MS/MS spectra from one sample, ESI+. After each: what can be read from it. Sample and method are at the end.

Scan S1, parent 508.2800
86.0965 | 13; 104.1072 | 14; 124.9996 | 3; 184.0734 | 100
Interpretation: Low-mass fragments fit 104.1072 C5H14NO+, 86.0965 C5H12N+. RT 6.0 min.

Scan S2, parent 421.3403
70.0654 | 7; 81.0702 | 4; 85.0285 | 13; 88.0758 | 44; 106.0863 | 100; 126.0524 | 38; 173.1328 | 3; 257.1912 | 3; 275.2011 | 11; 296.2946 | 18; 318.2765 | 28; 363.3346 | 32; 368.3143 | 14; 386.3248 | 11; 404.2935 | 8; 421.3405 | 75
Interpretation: Tentative composition C23H46N2NaO3+. RT 6.2 min.
Peak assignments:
  m/z 70.0654 C4H8N+
  m/z 85.0285 C4H5O2+
  m/z 88.0758 C4H10NO+
  m/z 106.0863 C4H12NO2+
  m/z 126.0524 C4H9NNaO2+
  m/z 296.2946 C19H38NO+
  m/z 318.2765 C19H37NNaO+
  m/z 363.3346 C21H44N2NaO+
  m/z 368.3143 C20H43NNaO3+
  m/z 421.3405 precursor
Possible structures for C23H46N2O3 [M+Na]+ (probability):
  pendecamaine, CCCCCCCCCCCCCCCC(=O)NCCC[N+](C)(C)CC(=O)[O-]: 0.14
  something else: 0.86

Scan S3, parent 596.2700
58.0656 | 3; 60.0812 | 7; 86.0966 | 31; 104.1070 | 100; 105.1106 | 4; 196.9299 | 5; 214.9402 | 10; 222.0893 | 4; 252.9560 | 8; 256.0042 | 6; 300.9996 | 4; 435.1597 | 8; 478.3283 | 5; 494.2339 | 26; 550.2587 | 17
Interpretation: Low-mass fragments fit 104.1070 C5H14NO+, 86.0966 C5H12N+, 60.0812 C3H10N+. RT 6.2 min.

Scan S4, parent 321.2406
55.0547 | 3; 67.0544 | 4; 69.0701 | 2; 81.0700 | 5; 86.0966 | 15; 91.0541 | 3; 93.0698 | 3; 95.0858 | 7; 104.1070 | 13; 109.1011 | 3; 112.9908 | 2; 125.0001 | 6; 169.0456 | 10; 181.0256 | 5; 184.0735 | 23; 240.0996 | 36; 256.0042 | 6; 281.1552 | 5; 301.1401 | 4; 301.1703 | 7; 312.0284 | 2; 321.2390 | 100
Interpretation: Low-mass fragments fit 109.1011 C8H13+, 104.1070 C5H14NO+, 95.0858 C7H11+, 93.0698 C7H9+, 91.0541 C7H7+, 86.0966 C5H12N+, 81.0700 C6H9+, 67.0544 C5H7+, 55.0547 C4H7+. RT 6.3 min.

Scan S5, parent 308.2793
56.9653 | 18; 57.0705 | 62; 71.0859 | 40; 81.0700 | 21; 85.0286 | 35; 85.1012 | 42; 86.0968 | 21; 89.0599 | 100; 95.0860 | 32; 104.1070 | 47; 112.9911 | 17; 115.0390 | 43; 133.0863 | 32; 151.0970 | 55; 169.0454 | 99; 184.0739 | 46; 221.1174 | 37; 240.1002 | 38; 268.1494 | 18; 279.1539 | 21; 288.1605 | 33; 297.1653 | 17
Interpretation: Low-mass fragments fit 151.0970 C6H15O4+, 104.1070 C5H14NO+, 95.0860 C7H11+, 89.0599 C4H9O2+, 86.0968 C5H12N+, 85.1012 C6H13+, 85.0286 C4H5O2+, 81.0700 C6H9+, 71.0859 C5H11+, 57.0705 C4H9+. RT 6.3 min.

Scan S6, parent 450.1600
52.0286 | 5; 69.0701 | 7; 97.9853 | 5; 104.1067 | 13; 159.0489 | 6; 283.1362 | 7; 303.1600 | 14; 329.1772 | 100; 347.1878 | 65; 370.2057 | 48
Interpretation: Low-mass fragments fit 104.1067 C5H14NO+, 69.0701 C5H9+. RT 6.4 min.

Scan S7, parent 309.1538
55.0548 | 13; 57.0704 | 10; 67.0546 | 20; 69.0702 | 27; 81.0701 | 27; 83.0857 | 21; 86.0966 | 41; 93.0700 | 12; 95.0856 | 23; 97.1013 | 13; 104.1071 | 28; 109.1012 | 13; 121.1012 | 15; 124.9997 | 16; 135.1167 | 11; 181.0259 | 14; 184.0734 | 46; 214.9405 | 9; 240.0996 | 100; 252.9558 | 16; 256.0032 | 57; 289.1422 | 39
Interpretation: Low-mass fragments fit 121.1012 C9H13+, 109.1012 C8H13+, 104.1071 C5H14NO+, 97.1013 C7H13+, 95.0856 C7H11+, 93.0700 C7H9+, 86.0966 C5H12N+, 83.0857 C6H11+, 81.0701 C6H9+, 69.0702 C5H9+, 67.0546 C5H7+, 57.0704 C4H9+, 55.0548 C4H7+. RT 6.4 min.

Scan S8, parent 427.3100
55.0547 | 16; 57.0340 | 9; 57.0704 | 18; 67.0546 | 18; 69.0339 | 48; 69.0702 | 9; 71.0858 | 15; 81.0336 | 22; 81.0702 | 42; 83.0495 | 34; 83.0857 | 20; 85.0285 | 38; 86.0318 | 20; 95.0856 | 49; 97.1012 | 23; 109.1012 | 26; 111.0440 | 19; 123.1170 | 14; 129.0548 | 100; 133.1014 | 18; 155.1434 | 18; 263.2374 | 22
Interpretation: Low-mass fragments fit 155.1434 C10H19O+, 133.1014 C10H13+, 129.0548 C6H9O3+, 123.1170 C9H15+, 111.0440 C6H7O2+, 109.1012 C8H13+, 97.1012 C7H13+, 95.0856 C7H11+, 85.0285 C4H5O2+, 83.0857 C6H11+, 83.0495 C5H7O+, 81.0702 C6H9+, 81.0336 C5H5O+, 71.0858 C5H11+, 69.0702 C5H9+, 69.0339 C4H5O+, 67.0546 C5H7+, 57.0704 C4H9+, 57.0340 C3H5O+, 55.0547 C4H7+. RT 6.5 min.

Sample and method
Source: Mus musculus
Mass spectrometer: Q Exactive
Preparation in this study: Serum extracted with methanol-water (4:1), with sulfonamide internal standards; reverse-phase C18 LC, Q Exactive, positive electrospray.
Sample metadata: method: C18 reverse phase, positive mode, Q Exactive; treatment: sleep deprivation; material: serum; strain: C57BL/6N; extract: methanol-water (4:1)
Study: ONR Primary - plasma
